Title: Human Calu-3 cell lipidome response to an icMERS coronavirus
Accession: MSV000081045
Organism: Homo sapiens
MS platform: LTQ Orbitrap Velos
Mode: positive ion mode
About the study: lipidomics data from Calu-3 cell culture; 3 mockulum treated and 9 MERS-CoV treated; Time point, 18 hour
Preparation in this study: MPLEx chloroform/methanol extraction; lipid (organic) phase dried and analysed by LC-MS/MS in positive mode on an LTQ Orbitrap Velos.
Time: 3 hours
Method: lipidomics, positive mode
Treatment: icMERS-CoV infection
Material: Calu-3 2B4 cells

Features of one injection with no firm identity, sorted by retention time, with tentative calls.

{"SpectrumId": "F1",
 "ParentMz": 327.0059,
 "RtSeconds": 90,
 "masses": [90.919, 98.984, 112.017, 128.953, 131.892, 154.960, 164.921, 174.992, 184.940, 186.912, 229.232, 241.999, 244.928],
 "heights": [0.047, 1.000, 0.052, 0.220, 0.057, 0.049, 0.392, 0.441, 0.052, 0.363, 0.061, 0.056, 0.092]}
Ion formula probably C9H19Cl3O4P+.
Possible structures for C9H18Cl3O4P [M+H]+ (probability): Tris(1-chloro-2-propyl)phosphate, CC(CCl)OP(=O)(OC(C)CCl)OC(C)CCl, p=20%; not listed, p=80%
Assigned peaks: m/z 244.928 C3H9Cl3O4P+ (C6H10 lost)

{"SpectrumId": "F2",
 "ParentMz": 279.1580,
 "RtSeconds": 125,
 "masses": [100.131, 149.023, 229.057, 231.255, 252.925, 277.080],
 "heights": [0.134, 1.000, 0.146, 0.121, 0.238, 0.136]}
C16H23O4+; most likely C16H22O4 as [M+H]+. No structure assigned. A better scan would help confirm this.
Possible structures for C16H22O4 [M+H]+ (probability): Dibutyl phthalate, CCCCOC(=O)c1ccccc1C(=O)OCCCC, p=24%; not listed, p=76%
Assigned peaks: m/z 149.023 C8H5O3+

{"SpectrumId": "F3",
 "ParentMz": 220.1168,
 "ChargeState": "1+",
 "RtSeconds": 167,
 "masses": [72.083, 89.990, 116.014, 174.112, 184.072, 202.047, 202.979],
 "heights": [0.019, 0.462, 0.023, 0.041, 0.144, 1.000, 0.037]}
Ion formula C9H18NO5+; adduct and structure open. A better scan would help confirm this. Much of the strong signal is not assigned to this ion.

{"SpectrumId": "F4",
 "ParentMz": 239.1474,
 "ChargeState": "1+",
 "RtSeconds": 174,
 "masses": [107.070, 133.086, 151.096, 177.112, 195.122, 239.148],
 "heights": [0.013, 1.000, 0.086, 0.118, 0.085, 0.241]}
[M+H]+ of C10H22O6; best candidate, uncertain: pentaethylene glycol, OCCOCCOCCOCCOCCO.
Possible structures for C10H22O6 [M+H]+ (probability): pentaethylene glycol, OCCOCCOCCOCCOCCO, p=68%; not listed, p=32%
Assigned peaks: m/z 133.086 C6H13O3+; m/z 151.096 C6H15O4+ (C4H8O2 lost); m/z 177.112 C8H17O4+ (C2H6O2 lost); m/z 195.122 C8H19O5+ (C2H4O lost); m/z 239.148 precursor

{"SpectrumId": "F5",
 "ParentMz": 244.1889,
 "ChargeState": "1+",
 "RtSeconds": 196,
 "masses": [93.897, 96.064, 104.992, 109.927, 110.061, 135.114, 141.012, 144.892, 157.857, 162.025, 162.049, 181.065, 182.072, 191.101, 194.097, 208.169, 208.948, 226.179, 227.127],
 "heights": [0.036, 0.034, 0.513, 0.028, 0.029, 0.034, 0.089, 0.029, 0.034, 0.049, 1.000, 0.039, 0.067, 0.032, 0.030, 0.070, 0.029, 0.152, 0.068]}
Ion formula probably C13H26NO3+. A better scan would help confirm this.

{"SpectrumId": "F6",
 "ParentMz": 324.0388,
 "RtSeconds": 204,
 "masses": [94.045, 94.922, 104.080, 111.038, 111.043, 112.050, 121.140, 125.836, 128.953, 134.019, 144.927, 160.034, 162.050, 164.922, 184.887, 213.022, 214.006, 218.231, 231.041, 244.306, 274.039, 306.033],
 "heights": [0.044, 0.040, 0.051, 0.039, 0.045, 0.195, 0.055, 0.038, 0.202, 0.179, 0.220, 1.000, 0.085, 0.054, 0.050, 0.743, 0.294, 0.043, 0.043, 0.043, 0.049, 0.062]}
Low-mass fragments fit 112.050 C4H6N3O+. Ranked ion formulas (unconfirmed): C10H15ClN3O5S+ (score 0.08, explains 59%).

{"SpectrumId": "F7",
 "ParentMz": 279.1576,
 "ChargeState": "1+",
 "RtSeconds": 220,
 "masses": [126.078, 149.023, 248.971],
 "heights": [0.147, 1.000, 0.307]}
Ion formula probably C16H23O4+.
Possible structures for C16H22O4 [M+H]+ (probability): Octyl hydrogen phthalate, CCCCCCCCOC(=O)c1ccccc1C(=O)O, p=26%; not listed, p=74%
Assigned peaks: m/z 149.023 C8H5O3+

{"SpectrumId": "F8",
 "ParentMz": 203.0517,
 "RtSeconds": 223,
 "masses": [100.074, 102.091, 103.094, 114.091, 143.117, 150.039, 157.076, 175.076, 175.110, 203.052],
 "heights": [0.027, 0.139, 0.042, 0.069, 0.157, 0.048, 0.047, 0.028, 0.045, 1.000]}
Low-mass fragments fit 157.076 C10H9N2+.

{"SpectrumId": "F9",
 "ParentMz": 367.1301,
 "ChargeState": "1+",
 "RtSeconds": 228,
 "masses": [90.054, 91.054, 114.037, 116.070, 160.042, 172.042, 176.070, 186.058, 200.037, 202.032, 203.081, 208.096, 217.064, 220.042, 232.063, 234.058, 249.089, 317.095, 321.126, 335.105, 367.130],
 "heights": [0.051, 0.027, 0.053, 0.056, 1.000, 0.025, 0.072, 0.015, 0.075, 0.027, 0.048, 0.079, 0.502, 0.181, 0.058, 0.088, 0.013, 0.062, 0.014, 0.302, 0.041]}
Likely COC(=O)C(NC(=O)Cc1ccccc1)C1NC(C(=O)O)C(C)(C)S1 (C17H22N2O5S, [M+H]+).
Possible structures for C17H22N2O5S [M+H]+ (probability): COC(=O)C(NC(=O)Cc1ccccc1)C1NC(C(=O)O)C(C)(C)S1, p=72%; not listed, p=28%
Assigned peaks: m/z 90.054 C3H8NO2+; m/z 114.037 C5H8NS+; m/z 116.070 C5H10NO2+; m/z 160.042 C6H10NO2S+ from *C1NC(C(=O)O)C(C)(C)S1; m/z 176.070 C10H10NO2+; m/z 200.037 C8H10NO3S+; m/z 203.081 C11H11N2O2+; m/z 208.096 C11H14NO3+ from *C(NC(=O)Cc1ccccc1)C(=O)OC; m/z 220.042 C11H10NO2S+; m/z 232.063 C9H14NO4S+ from *C(C(=O)OC)C1NC(C(=O)O)C(C)(C)S1; m/z 234.058 C12H12NO2S+; m/z 317.095 C16H17N2O3S+ (CH6O2 lost); m/z 335.105 C16H19N2O4S+ (CH4O lost); m/z 367.130 precursor

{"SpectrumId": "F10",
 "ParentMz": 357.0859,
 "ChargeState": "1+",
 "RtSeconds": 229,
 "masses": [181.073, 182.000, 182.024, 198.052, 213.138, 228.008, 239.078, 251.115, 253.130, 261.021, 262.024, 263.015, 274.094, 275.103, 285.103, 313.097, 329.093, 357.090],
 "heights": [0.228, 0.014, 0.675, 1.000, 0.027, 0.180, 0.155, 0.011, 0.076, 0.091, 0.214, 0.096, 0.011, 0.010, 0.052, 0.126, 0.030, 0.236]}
Likely Penicillin G, CC1(C)SC2C(NC(=O)Cc3ccccc3)C(=O)N2C1C(=O)O or a close isomer (C16H18N2O4S, [M+Na]+).
Possible structures for C16H18N2O4S [M+Na]+ (probability): Penicillin G, CC1(C)SC2C(NC(=O)Cc3ccccc3)C(=O)N2C1C(=O)O, p=89%; not listed, p=11%
Assigned peaks: m/z 181.073 C10H10N2Na+; m/z 182.024 C6H9NNaO2S+; m/z 198.052 C10H9NNaO2+; m/z 228.008 C10H7NNaO2S+; m/z 239.078 C12H12N2NaO2+; m/z 253.130 C14H18N2NaO+; m/z 261.021 C13H9O4S+ (C3H9N2Na lost); m/z 285.103 C14H18N2NaOS+ (C2O3 lost); m/z 313.097 C15H18N2NaO2S+ (CO2 lost); m/z 357.090 precursor

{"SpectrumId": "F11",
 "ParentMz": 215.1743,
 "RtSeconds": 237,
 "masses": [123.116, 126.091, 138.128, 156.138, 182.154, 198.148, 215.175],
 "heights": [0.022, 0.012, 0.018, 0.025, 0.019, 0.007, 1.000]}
[M+H]+ of C11H22N2O2; best candidate, uncertain: N-(1-hydroxy-2,2,6,6-tetramethylpiperidin-4-yl)acetamide, CC(=O)NC1CC(C)(C)N(O)C(C)(C)C1.
Possible structures for C11H22N2O2 [M+H]+ (probability): N-(1-hydroxy-2,2,6,6-tetramethylpiperidin-4-yl)acetamide, CC(=O)NC1CC(C)(C)N(O)C(C)(C)C1, p=65%; N-(1-hydroxy-2,2,6,6-tetramethylpiperidin-3-yl)acetamide, CC(=O)NC1CCC(C)(C)N(O)C1(C)C, p=3%; N-(1-hydroxy-2,2,5,6-tetramethylpiperidin-4-yl)acetamide, CC(=O)NC1CC(C)(C)N(O)C(C)C1C, p=3%; not listed, p=29%
Assigned peaks: m/z 123.116 C9H15+ (C2H8N2O2 lost); m/z 126.091 C7H12NO+ (C4H11NO lost); m/z 138.128 C9H16N+ (C2H7NO2 lost); m/z 156.138 C9H18NO+ (C2H5NO lost); m/z 198.148 C11H20NO2+ (NH3 lost); m/z 215.175 precursor

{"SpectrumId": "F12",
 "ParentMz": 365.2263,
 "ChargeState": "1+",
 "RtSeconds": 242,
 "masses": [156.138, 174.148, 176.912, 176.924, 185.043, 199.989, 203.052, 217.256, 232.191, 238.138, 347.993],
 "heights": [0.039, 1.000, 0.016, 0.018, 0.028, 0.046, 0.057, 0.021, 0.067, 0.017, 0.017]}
Low-mass fragments fit 174.148 C9H20NO2+. Ranked ion formulas (unconfirmed): C16H33N2O7+ (score 0.11, explains 44%).

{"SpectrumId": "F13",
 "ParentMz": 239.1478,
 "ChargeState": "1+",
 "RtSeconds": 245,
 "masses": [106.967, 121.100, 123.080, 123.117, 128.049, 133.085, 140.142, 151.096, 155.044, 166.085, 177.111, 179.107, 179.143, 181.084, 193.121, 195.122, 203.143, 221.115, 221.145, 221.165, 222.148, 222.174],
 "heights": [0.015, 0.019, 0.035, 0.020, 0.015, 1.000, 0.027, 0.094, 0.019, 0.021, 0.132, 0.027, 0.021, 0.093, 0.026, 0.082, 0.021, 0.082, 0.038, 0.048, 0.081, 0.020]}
Likely pentaethylene glycol, OCCOCCOCCOCCOCCO (C10H22O6, [M+H]+). Class: Organooxygen compounds.
Possible structures for C10H22O6 [M+H]+ (probability): pentaethylene glycol, OCCOCCOCCOCCOCCO, p=75%; not listed, p=25%
Assigned peaks: m/z 133.085 C6H13O3+ from *CCOCCOCCO; m/z 151.096 C6H15O4+ from *OCCOCCOCCO; m/z 177.111 C8H17O4+ from *CCOCCOCCOCCO; m/z 195.122 C8H19O5+ (C2H4O lost)

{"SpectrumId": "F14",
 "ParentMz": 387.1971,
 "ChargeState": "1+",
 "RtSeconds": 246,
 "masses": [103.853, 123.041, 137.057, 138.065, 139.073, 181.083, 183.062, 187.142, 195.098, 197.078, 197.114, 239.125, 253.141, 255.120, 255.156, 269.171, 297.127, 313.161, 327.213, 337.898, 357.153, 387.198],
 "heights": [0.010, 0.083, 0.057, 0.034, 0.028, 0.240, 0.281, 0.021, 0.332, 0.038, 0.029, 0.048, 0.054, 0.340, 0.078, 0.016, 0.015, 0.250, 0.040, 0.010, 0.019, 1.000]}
C17H32NaO8+; most likely C17H32O8 as [M+Na]+. No structure assigned.
Assigned peaks: m/z 123.041 C5H8NaO2+; m/z 137.057 C6H10NaO2+; m/z 139.073 C6H12NaO2+; m/z 181.083 C8H14NaO3+; m/z 183.062 C7H12NaO4+; m/z 195.098 C9H16NaO3+; m/z 197.078 C8H14NaO4+; m/z 197.114 C9H18NaO3+; m/z 239.125 C11H20NaO4+; m/z 253.141 C12H22NaO4+; m/z 255.120 C11H20NaO5+; m/z 255.156 C12H24NaO4+; m/z 269.171 C13H26NaO4+; m/z 313.161 C14H26NaO6+ (C3H6O2 lost); m/z 387.198 precursor

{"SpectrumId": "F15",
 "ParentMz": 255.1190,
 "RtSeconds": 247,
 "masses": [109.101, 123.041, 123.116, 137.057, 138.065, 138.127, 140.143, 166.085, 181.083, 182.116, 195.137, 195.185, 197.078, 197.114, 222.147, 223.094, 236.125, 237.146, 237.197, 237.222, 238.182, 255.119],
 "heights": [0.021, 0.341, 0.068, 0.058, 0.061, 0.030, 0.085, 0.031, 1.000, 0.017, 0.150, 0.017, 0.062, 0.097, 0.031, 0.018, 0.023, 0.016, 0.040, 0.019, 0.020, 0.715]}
Ion formula probably C11H20NaO5+.
Assigned peaks: m/z 123.041 C5H8NaO2+; m/z 123.116 C9H15+; m/z 137.057 C6H10NaO2+; m/z 181.083 C8H14NaO3+ (C3H6O2 lost); m/z 197.078 C8H14NaO4+ (C3H6O lost); m/z 197.114 C9H18NaO3+ (C2H2O2 lost); m/z 255.119 precursor

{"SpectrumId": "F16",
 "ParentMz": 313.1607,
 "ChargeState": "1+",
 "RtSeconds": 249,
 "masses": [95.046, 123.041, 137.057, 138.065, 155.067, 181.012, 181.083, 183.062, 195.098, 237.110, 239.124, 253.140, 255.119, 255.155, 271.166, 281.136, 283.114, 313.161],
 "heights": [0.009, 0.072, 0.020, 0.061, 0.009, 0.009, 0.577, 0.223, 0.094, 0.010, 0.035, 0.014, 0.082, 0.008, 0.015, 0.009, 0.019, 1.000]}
C14H26NaO6+; most likely C14H26O6 as [M+Na]+. No structure assigned.
Assigned peaks: m/z 123.041 C5H8NaO2+; m/z 181.083 C8H14NaO3+; m/z 183.062 C7H12NaO4+; m/z 195.098 C9H16NaO3+; m/z 239.124 C11H20NaO4+ (C3H6O2 lost); m/z 255.119 C11H20NaO5+ (C3H6O lost); m/z 313.161 precursor

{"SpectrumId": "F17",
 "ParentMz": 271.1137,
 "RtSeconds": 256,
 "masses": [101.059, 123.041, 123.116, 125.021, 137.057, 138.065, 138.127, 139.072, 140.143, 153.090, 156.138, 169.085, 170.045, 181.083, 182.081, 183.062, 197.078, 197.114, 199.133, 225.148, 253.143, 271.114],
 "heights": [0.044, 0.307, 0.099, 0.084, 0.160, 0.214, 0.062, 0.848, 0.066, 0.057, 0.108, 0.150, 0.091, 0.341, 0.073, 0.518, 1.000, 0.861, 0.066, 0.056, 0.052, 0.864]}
Ion formula probably C11H20NaO6+. This spectrum alone may not be enough to confirm it.
Assigned peaks: m/z 101.059 C5H9O2+; m/z 123.041 C5H8NaO2+; m/z 123.116 C9H15+; m/z 125.021 C4H6NaO3+; m/z 137.057 C6H10NaO2+; m/z 139.072 C6H12NaO2+; m/z 153.090 C9H13O2+; m/z 169.085 C9H13O3+; m/z 181.083 C8H14NaO3+ (C3H6O3 lost); m/z 183.062 C7H12NaO4+ (C4H8O2 lost); m/z 197.078 C8H14NaO4+ (C3H6O2 lost); m/z 197.114 C9H18NaO3+ (C2H2O3 lost); m/z 271.114 precursor

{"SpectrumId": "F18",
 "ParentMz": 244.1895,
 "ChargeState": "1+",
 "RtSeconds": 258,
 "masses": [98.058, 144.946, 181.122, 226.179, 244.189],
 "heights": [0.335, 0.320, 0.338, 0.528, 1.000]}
Ion formula probably C13H26NO3+.
Assigned peaks: m/z 181.122 C11H17O2+ (C2H9NO lost); m/z 226.179 C13H24NO2+ (H2O lost); m/z 244.189 precursor

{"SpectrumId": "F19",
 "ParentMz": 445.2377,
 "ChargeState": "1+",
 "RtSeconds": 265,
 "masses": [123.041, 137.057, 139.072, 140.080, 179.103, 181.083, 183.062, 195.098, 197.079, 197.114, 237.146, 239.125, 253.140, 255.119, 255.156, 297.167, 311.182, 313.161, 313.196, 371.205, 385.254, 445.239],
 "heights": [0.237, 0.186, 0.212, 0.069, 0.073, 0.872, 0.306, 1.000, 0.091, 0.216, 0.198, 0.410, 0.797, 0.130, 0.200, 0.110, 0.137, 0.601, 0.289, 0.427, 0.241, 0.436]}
Ion formula probably C20H38NaO9+.
Assigned peaks: m/z 123.041 C5H8NaO2+; m/z 137.057 C6H10NaO2+; m/z 139.072 C6H12NaO2+; m/z 179.103 C9H16NaO2+; m/z 181.083 C8H14NaO3+; m/z 183.062 C7H12NaO4+; m/z 195.098 C9H16NaO3+; m/z 197.114 C9H18NaO3+; m/z 237.146 C12H22NaO3+; m/z 239.125 C11H20NaO4+; m/z 253.140 C12H22NaO4+; m/z 255.119 C11H20NaO5+; m/z 255.156 C12H24NaO4+; m/z 297.167 C14H26NaO5+; m/z 311.182 C15H28NaO5+; m/z 313.161 C14H26NaO6+; m/z 313.196 C15H30NaO5+; m/z 371.205 C19H31O7+ (CH7NaO2 lost); m/z 445.239 precursor

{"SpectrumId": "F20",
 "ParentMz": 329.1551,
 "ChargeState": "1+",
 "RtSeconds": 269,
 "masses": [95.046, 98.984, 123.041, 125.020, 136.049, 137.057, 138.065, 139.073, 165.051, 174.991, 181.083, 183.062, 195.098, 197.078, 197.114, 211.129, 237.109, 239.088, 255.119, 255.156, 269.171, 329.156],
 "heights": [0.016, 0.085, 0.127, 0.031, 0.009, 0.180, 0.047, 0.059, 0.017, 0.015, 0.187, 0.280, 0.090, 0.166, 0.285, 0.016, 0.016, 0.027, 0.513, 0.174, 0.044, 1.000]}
Neutral losses: C2H2O3 to 255.156, C5H8O4 to 197.114. Ranked ion formulas (unconfirmed): C14H26NaO7+ (score 0.09, explains 98%).

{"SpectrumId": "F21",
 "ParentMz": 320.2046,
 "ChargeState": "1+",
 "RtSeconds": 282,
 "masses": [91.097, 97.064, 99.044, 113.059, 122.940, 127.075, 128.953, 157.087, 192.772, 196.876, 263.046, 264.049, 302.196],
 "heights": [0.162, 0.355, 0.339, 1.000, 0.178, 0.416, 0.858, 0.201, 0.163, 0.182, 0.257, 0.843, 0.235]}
Neutral losses: H2O to 302.196. Low-mass fragments fit 127.075 C7H11O2+, 113.059 C6H9O2+, 99.044 C5H7O2+.

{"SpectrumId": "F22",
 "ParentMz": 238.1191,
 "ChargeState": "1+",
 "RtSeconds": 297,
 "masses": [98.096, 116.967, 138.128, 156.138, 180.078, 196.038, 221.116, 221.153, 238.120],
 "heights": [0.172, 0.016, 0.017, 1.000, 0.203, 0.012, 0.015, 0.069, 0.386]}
Low-mass fragments fit 156.138 C9H18NO+, 98.096 C6H12N+.
